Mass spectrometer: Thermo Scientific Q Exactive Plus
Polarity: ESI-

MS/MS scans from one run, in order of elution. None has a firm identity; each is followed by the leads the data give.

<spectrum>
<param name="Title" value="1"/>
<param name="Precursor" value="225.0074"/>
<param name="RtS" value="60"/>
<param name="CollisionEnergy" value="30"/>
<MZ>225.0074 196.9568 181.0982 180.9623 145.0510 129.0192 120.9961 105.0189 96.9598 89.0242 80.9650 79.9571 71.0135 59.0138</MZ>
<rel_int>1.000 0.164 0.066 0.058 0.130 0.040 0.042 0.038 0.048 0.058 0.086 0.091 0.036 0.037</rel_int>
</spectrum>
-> Composition C6H9O7S-; not identified further. This scan alone may not settle the call. Confidence 0.96. The spectrum may be mixed.
Peaks:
  59.0138: C2H3O2- (loss of C4H6O5S)
  71.0135: C3H3O2- (loss of C3H6O5S)
  80.9650: HO3S- (loss of C6H8O4)
  89.0242: C3H5O3- (loss of C3H4O4S)
  96.9598: HO4S- (loss of C6H8O3)
  105.0189: C3H5O4- (loss of C3H4O3S)
  120.9961: C3H5O3S- (loss of C3H4O4)
  129.0192: C5H5O4- (loss of CH4O3S)
  145.0510: C6H9O4- (loss of SO3)
  225.0074: C6H9O7S- precursor

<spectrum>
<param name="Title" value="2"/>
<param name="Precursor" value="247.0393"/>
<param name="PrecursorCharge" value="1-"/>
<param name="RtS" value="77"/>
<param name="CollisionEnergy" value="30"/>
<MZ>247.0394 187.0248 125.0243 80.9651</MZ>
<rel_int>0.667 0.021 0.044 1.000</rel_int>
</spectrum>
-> Ion C8H11N2O5S-, likely [M-H]- of C8H12N2O5S; structure open. Confidence 0.71.
Peaks:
  80.9651: HO3S- (loss of C8H10N2O2)
  125.0243: C6H5O3- (loss of C2H6N2O2S)
  247.0394: C8H11N2O5S- precursor

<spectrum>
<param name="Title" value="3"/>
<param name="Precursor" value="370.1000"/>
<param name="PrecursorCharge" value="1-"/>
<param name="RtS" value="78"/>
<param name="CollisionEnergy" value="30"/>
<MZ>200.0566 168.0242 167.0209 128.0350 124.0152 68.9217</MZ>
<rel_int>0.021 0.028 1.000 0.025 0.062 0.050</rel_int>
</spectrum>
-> Neutral losses: C8H13NO5 to 167.0209.

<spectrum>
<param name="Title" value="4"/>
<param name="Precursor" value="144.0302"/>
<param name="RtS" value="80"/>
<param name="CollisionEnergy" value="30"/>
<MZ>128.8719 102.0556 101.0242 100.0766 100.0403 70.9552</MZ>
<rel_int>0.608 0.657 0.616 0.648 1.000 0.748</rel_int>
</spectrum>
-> Tentative composition C5H6NO4-. Much of the strong signal is not assigned to this ion.

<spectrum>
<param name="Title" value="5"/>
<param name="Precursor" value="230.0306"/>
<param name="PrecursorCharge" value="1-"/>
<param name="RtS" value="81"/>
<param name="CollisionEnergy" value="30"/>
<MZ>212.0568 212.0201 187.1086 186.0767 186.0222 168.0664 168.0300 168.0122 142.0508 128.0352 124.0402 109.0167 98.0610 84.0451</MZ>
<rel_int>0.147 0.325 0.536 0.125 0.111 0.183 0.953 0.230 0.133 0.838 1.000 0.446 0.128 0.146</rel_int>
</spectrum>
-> Ion C8H8NO7-, likely [M-H]- of C8H9NO7; structure open. Confidence 0.75. The spectrum may be mixed.
Peaks:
  84.0451: C4H6NO- (loss of C4H2O6)
  98.0610: C5H8NO- (loss of C3O6)
  109.0167: C5H3NO2-•
  124.0402: C6H6NO2- (loss of C2H2O5)
  128.0352: C5H6NO3- (loss of C3H2O4)
  142.0508: C6H8NO3- (loss of C2O4)
  168.0300: C7H6NO4- (loss of CH2O3)
  212.0201: C8H6NO6- (loss of H2O)

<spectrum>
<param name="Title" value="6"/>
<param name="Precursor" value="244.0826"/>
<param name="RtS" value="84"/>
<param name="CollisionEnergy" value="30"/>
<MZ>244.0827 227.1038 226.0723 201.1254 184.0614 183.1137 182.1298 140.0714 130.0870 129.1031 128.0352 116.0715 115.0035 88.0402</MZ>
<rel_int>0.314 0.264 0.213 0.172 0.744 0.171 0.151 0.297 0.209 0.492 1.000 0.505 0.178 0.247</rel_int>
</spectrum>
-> Tentative composition C10H14NO6-. Confidence 0.82. The spectrum may be mixed.
Peaks:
  88.0402: C3H6NO2- (loss of C7H8O4)
  115.0035: C4H3O4- (loss of C6H11NO2)
  116.0715: C5H10NO2- (loss of C5H4O4)
  128.0352: C5H6NO3- (loss of C5H8O3)
  130.0870: C6H12NO2- (loss of C4H2O4)
  140.0714: C7H10NO2- (loss of C3H4O4)
  184.0614: C8H10NO4- (loss of C2H4O2)
  226.0723: C10H12NO5- (loss of H2O)
  244.0827: C10H14NO6- precursor

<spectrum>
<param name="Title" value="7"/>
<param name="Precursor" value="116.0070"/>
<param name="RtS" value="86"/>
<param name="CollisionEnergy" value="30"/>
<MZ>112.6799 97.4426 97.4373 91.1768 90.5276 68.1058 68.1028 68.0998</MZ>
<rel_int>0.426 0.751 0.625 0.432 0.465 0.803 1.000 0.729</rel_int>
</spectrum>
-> Tentative composition C4H3O4-. The selected precursor is its M+1 isotope peak.

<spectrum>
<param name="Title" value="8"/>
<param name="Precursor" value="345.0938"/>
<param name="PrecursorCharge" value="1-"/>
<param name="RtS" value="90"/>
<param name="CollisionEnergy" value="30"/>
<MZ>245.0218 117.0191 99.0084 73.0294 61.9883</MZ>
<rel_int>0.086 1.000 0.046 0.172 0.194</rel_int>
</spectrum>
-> Tentative composition C13H17N2O9-. Another ion of the same compound would help confirm this. Confidence 0.56.
Peaks:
  73.0294: C3H5O2-
  99.0084: C4H3O3-
  117.0191: C4H5O4-
